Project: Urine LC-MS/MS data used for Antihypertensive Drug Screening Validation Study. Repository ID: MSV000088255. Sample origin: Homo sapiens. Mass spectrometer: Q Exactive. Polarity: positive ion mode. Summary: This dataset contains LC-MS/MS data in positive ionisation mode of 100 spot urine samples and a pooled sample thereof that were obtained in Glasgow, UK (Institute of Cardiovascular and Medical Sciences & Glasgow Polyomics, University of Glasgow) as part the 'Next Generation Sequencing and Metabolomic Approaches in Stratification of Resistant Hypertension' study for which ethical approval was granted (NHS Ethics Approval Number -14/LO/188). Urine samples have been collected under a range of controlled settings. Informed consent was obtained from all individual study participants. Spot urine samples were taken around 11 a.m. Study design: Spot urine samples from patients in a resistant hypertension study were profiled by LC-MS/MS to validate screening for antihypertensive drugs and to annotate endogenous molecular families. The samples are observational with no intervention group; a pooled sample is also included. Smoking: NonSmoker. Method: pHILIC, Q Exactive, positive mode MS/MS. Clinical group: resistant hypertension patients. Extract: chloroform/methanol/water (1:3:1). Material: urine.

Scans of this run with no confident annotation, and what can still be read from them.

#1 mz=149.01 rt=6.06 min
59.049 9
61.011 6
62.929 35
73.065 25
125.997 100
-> No confident match or formula.

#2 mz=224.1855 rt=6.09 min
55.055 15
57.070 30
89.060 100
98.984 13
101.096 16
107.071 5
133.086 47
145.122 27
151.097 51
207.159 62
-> Not annotated.

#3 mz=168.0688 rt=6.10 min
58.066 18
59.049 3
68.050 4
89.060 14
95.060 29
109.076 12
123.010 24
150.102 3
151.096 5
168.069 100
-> Fragments with one fitting formula: 89.060 C4H9O2+, 59.049 C3H7O+, 58.066 C3H8N+. Often a marker: 89.060 (polyethylene glycol unit); isomers are possible.

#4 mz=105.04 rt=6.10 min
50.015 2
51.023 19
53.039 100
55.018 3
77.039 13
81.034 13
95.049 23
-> No annotation.

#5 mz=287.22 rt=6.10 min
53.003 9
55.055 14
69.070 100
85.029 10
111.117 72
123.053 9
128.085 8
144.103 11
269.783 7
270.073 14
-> Fragments with one fitting formula: 85.029 C4H5O2+, 69.070 C5H9+, 55.055 C4H7+.

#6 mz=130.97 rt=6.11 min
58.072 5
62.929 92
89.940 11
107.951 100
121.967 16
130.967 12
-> Likely inorganic or metal-containing ion. Confidence 0.80.

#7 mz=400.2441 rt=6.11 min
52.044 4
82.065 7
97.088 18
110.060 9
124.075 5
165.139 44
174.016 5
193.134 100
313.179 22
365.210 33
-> Fragments with one fitting formula: 165.139 C10H17N2+, 110.060 C6H8NO+, 82.065 C5H8N+.

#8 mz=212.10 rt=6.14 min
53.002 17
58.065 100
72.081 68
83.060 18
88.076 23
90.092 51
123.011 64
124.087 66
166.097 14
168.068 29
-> Fragments with one fitting formula: 90.092 C4H12NO+, 88.076 C4H10NO+, 83.060 C4H7N2+, 72.081 C4H10N+, 58.065 C3H8N+.

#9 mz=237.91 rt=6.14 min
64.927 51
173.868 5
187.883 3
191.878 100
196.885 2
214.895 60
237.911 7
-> Likely inorganic or metal-containing ion. Confidence 0.80.

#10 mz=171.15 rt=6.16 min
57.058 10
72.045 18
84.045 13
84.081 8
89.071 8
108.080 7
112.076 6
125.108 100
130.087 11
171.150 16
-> Fragments with one fitting formula: 125.108 C7H13N2+, 112.076 C6H10NO+, 89.071 C3H9N2O+, 84.081 C5H10N+, 84.045 C4H6NO+, 72.045 C3H6NO+.

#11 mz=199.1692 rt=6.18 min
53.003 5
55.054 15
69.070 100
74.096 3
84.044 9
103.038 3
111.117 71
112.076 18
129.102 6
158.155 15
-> Fragments with one fitting formula: 111.117 C8H15+, 69.070 C5H9+, 55.054 C4H7+.

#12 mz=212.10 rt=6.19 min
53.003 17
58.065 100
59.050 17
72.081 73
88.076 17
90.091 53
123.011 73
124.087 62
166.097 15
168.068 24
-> Fragments with one fitting formula: 90.091 C4H12NO+, 88.076 C4H10NO+, 72.081 C4H10N+, 59.050 C3H7O+, 58.065 C3H8N+.

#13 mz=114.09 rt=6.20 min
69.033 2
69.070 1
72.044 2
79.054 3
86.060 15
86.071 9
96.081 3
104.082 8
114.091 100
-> Fragments with one fitting formula: 96.081 C6H10N+, 86.071 C3H8N3+, 86.060 C4H8NO+, 72.044 C3H6NO+, 69.070 C5H9+, 69.033 C4H5O+.

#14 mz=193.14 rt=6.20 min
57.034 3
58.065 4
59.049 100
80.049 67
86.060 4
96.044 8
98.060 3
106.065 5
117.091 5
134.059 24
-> No confident match or formula.

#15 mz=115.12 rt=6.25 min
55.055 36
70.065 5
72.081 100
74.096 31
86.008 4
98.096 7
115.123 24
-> No annotation.
